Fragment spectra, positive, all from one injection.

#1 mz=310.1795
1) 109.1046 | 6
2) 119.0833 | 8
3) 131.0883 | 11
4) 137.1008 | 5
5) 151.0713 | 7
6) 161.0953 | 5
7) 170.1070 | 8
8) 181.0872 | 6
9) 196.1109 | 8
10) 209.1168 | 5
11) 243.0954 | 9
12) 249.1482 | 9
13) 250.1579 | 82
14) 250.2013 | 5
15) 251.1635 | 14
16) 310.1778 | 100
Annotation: Best ion formula, uncertain: C20H24NO2+. A better scan would help confirm this. Confidence 0.84. Eluted at 2.9 min.
Fragment ions: 310.1778 C20H24NO2+ precursor; 250.1579 C18H20N+ (C2H4O2 lost); 196.1109 C14H14N+; 161.0953 C11H13O+

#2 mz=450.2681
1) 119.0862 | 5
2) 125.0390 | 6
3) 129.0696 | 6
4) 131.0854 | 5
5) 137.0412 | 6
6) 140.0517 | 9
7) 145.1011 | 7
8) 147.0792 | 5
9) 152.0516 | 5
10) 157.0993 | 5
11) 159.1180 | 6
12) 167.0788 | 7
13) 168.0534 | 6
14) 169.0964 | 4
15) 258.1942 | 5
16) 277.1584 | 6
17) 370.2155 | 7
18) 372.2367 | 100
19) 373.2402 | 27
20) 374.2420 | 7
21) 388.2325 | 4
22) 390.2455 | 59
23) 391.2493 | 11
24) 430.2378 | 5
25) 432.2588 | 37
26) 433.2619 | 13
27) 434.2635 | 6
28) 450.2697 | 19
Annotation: Likely formula C25H39NO4S ([M+H]+, ion C25H40NO4S+). Confidence 0.83. Eluted at 3.2 min.
Fragment ions: 450.2697 C25H40NO4S+ precursor; 432.2588 C25H38NO3S+ (H2O lost); 390.2455 C23H36NO2S+ (C2H4O2 lost); 388.2325 C23H34NO2S+ (C2H6O2 lost); 372.2367 C23H34NOS+ (C2H6O3 lost); 145.1011 C11H13+; 137.0412 C8H9S+; 131.0854 C10H11+; 129.0696 C10H9+; 119.0862 C9H11+

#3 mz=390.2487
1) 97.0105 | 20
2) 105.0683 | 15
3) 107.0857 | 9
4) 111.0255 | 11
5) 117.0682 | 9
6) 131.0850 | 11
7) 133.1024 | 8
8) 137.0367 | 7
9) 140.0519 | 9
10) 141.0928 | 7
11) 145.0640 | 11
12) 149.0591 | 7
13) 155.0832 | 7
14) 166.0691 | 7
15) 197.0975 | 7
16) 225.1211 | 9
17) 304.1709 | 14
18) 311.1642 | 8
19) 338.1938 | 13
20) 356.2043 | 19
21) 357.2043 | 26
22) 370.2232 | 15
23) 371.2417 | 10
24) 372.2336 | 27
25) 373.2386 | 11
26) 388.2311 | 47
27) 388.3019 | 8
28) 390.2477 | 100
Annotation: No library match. No formula scored well. Low-mass fragments fit 131.0850 C10H11+, 107.0857 C8H11+. Eluted at 3.2 min.

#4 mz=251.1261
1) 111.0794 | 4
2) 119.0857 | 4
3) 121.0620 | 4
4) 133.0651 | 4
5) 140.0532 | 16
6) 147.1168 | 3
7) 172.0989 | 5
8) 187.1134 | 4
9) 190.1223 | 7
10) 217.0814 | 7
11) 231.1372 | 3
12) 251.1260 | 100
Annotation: Best ion formula, uncertain: C12H20NaO4+. A better scan would help confirm this. Eluted at 3.0 min.

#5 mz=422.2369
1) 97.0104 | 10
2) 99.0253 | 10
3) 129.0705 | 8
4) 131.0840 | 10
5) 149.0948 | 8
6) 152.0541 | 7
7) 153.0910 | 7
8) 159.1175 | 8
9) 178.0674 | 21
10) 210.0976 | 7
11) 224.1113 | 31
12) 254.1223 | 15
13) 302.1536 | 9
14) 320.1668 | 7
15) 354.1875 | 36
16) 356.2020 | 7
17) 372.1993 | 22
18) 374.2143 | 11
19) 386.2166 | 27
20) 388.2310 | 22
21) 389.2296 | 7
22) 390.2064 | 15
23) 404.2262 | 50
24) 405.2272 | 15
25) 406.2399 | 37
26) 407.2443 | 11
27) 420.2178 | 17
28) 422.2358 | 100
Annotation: Best ion formula, uncertain: C23H36NO4S+. Confidence 0.66. Eluted at 2.9 min.
Fragment ions: 422.2358 C23H36NO4S+ precursor; 404.2262 C23H34NO3S+ (H2O lost); 386.2166 C23H32NO2S+ (2 H2O lost); 374.2143 C22H32NO2S+ (CH4O2 lost); 372.1993 C22H30NO2S+ (CH6O2 lost); 354.1875 C22H28NOS+ (CH8O3 lost); 320.1668 C18H26NO2S+; 254.1223 C13H20NO2S+; 224.1113 C12H18NOS+; 178.0674 C10H12NS+; 159.1175 C12H15+; 153.0910 C9H13O2+; 129.0705 C10H9+; 99.0253 C5H7S+; 97.0104 C5H5S+
Structure candidates for C23H37NO5S [M+H-H2O]+, most likely first: LTE4, CCCCCC=CCC=CC=CC=CC(SCC(N)C(=O)O)C(O)CCCC(=O)O 0.26; other 0.74

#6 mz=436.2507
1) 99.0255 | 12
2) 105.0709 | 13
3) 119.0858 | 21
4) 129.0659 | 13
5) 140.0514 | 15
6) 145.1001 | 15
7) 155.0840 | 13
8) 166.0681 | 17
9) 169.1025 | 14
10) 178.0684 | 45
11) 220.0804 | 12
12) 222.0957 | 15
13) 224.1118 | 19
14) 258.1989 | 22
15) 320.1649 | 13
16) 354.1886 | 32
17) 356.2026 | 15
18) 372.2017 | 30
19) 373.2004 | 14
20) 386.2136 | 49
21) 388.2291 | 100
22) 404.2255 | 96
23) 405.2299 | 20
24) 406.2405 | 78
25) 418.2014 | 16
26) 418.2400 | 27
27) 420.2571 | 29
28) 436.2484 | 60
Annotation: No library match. No formula scored well. Losses from the precursor: H2O to 418.2400, CH2O to 406.2405, CH4O to 404.2255. Low-mass fragments fit 119.0858 C9H11+, 105.0709 C8H9+. Eluted at 3.0 min.

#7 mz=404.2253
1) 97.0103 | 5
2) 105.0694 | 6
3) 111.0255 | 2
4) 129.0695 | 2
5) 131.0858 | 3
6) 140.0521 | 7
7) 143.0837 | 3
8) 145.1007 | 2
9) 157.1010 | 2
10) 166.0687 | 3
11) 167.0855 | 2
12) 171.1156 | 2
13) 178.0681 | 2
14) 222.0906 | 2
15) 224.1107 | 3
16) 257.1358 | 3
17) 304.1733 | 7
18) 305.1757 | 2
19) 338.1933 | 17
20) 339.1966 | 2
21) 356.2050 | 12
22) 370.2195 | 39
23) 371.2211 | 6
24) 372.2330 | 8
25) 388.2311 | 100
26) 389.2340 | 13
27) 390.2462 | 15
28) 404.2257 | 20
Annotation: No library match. Tentative formulas, best first: C23H34NO3S+ (score 0.43, explains 81%). Low-mass fragments fit 105.0694 C8H9+. Eluted at 2.9 min.

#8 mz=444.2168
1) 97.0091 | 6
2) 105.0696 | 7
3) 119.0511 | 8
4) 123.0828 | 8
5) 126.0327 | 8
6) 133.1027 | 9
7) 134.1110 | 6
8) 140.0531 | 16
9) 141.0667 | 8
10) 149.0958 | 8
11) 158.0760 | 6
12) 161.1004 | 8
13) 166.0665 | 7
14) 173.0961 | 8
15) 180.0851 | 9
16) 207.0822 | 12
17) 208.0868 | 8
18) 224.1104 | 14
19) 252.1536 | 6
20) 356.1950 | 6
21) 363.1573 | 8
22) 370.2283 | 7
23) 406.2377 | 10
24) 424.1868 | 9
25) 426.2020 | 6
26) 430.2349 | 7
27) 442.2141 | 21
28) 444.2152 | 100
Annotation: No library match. No formula scored well. Low-mass fragments fit 105.0696 C8H9+. Eluted at 3.2 min.

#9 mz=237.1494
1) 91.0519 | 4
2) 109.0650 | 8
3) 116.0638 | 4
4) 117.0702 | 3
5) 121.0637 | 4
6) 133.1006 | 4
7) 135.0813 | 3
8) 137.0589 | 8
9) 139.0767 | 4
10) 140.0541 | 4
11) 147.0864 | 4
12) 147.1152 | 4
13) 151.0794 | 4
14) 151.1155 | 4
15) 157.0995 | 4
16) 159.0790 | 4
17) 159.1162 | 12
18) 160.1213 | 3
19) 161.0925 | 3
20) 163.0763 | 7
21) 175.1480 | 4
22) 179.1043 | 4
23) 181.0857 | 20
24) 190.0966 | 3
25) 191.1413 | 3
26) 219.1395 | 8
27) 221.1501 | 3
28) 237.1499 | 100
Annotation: Likely formula C14H20O3 ([M+H]+, ion C14H21O3+). Confidence 0.82. Eluted at 3.0 min.
Fragment ions: 237.1499 C14H21O3+ precursor; 181.0857 C10H13O3+ (C4H8 lost); 175.1480 C13H19+ (CH2O3 lost); 163.0763 C10H11O2+ (C4H10O lost); 159.1162 C12H15+ (C2H6O3 lost); 137.0589 C8H9O2+; 135.0813 C9H11O+; 133.1006 C10H13+; 121.0637 C8H9O+; 117.0702 C9H9+; 109.0650 C7H9O+

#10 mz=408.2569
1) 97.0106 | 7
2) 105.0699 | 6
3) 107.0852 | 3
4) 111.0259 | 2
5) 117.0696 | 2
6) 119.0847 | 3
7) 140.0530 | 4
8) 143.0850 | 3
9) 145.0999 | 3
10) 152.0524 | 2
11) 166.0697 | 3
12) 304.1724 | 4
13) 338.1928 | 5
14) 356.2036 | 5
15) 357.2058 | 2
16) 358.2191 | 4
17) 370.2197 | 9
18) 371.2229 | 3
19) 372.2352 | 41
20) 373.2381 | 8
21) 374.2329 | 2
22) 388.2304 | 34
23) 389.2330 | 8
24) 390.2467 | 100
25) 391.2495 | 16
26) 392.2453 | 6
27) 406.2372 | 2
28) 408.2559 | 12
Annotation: Best ion formula, uncertain: C23H38NO3S+. Confidence 0.59. Eluted at 2.9 min.
Fragment ions: 408.2559 C23H38NO3S+ precursor; 390.2467 C23H36NO2S+ (H2O lost); 372.2352 C23H34NOS+ (2 H2O lost); 356.2036 C22H30NOS+ (CH8O2 lost); 338.1928 C22H28NS+ (CH10O3 lost); 304.1724 C18H26NOS+; 105.0699 C8H9+; 97.0106 C5H5S+

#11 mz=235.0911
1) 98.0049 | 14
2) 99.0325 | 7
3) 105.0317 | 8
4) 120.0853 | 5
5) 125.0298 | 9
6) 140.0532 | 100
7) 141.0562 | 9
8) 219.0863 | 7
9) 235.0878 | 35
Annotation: Likely formula C12H14N2OS ([M+H]+, ion C12H15N2OS+). Confidence 0.89. Eluted at 2.8 min.
Fragment ions: 235.0878 C12H15N2OS+ precursor; 98.0049 C4H4NS+
Structure candidates for C12H14N2OS [M+H]+, most likely first: 1-[(2-propyl-1,3-thiazol-4-yl)methyl]pyridin-2-one, CCCc1nc(Cn2ccccc2=O)cs1 0.06; 1-[(2-propyl-1,3-thiazol-4-yl)methyl]pyridin-4-one, CCCc1nc(Cn2ccc(=O)cc2)cs1 0.04; other 0.90

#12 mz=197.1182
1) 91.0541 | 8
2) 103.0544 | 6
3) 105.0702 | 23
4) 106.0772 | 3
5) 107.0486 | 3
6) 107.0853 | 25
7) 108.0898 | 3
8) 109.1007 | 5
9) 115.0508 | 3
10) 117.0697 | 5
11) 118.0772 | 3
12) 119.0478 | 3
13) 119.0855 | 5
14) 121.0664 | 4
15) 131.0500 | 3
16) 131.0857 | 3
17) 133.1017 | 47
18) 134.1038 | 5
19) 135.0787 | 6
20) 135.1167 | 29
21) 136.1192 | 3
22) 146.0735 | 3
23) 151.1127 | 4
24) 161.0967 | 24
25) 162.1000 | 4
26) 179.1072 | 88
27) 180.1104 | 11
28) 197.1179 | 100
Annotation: [M+H]+ of C11H16O3, probably Loliolide, CC1(C)CC(O)CC2(C)OC(=O)C=C12. Class: Benzofurans. Confidence 0.82. Eluted at 2.8 min.
Fragment ions: 197.1179 C11H17O3+ precursor; 179.1072 C11H15O2+ (H2O lost); 161.0967 C11H13O+ (2 H2O lost); 151.1127 C10H15O+ (CH2O2 lost); 135.1167 C10H15+ (CH2O3 lost); 133.1017 C10H13+ (CH2O2 + H2O lost); 119.0855 C9H11+ (C2H6O3 lost); 117.0697 C9H9+ (C2H8O3 lost); 109.1007 C8H13+ (C3H4O3 lost); 107.0853 C8H11+ (C3H6O3 lost); 105.0702 C8H9+ (C3H8O3 lost); 103.0544 C8H7+ (C3H10O3 lost); 91.0541 C7H7+
Structure candidates for C11H16O3 [M+H]+, most likely first: Loliolide, CC1(C)CC(O)CC2(C)OC(=O)C=C12 0.82; other 0.18

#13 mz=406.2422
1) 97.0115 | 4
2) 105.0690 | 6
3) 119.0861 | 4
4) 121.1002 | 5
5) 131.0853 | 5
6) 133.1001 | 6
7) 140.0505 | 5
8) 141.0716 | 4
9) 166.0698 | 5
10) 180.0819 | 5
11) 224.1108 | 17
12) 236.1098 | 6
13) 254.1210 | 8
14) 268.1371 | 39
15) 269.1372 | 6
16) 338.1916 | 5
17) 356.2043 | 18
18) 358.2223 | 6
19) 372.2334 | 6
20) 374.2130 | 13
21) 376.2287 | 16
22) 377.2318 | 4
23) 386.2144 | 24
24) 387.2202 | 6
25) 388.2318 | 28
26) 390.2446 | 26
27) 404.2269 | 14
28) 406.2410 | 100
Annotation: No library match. Tentative formulas, best first: C23H36NO3S+ (score 0.57, explains 93%). Top candidate: [M+H]+ of C23H35NO3S. If C23H36NO3S+: fragments: 388.2318 C23H34NO2S+, 376.2287 C22H34NO2S+, 374.2130 C22H32NO2S+, 356.2043 C22H30NOS+, 268.1371 C14H22NO2S+, 254.1210 C13H20NO2S+, 236.1098 C13H18NOS+, 224.1108 C12H18NOS+, 133.1001 C10H13+, 131.0853 C10H11+, 121.1002 C9H13+, 119.0861 C9H11+, 105.0690 C8H9+, 97.0115 C5H5S+. Losses from the precursor: H2O to 388.2318. Eluted at 3.2 min.

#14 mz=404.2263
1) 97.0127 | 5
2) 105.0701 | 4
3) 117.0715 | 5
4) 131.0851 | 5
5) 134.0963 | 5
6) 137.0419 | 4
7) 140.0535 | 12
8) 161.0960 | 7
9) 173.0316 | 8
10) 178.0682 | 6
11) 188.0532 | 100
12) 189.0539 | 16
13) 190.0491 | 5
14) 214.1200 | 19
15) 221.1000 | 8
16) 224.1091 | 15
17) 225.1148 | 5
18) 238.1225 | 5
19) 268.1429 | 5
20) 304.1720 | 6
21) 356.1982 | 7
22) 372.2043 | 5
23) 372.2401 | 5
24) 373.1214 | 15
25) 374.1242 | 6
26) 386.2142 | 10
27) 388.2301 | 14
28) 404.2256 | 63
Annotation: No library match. No formula scored well. Low-mass fragments fit 134.0963 C9H12N+, 131.0851 C10H11+. Eluted at 3.2 min.

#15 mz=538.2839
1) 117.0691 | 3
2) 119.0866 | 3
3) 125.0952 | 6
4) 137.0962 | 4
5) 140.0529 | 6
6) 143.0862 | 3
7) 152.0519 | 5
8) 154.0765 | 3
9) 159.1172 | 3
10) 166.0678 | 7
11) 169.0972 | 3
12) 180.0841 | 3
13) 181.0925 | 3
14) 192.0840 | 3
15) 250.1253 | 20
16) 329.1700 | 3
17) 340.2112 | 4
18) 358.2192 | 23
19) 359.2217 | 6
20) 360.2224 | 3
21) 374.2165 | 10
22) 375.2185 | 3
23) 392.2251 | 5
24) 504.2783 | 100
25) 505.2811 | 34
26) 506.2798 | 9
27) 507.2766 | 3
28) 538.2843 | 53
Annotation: Best ion formula, uncertain: C28H44NO7S+. Eluted at 3.0 min.

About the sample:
Sample origin: Cyanobacteria
Instrument: maXis
Study: Cyanobacteria Plate 32 33 34
Keywords: cyanobacterial extracts
Repository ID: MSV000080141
